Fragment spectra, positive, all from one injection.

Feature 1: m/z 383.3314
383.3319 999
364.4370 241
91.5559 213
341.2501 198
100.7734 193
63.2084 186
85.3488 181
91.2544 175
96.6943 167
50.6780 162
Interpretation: Ion formula probably C27H43O+. This ion alone may not settle the call. Much of the strong signal is not assigned to this ion. Retention time: 281 s. CE 30.

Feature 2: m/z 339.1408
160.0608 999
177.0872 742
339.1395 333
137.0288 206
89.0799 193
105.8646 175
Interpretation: Not annotated. Retention time: 289 s. CE 30.

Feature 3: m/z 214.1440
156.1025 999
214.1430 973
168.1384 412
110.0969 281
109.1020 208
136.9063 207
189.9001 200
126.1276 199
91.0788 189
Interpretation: Losses from the precursor: CH2O2 to 168.1384. Small ions: 156.1025 C8H14NO2+, 110.0969 C7H12N+, 109.1020 C8H13+. Retention time: 274 s. CE 30.

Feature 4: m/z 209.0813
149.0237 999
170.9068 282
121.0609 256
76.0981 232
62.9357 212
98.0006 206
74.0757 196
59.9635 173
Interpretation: Tentative formulas, best first: C11H13O4+ (34% of fragment height). The spectrum may be mixed. Retention time: 292 s. CE 30.

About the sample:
Sample origin: Homo sapiens
Acquired on: Thermo Q Exactive Orbitrap
Extract: methanol
Method: reversed-phase C18, positive mode
Material: whole blood
Clinical group: healthy control
Sample: disease state: Healthy control; chromatography: Reversed phase; Phenomenex Kinetex C18 (30 x 2.1mm,1.7um)
Project: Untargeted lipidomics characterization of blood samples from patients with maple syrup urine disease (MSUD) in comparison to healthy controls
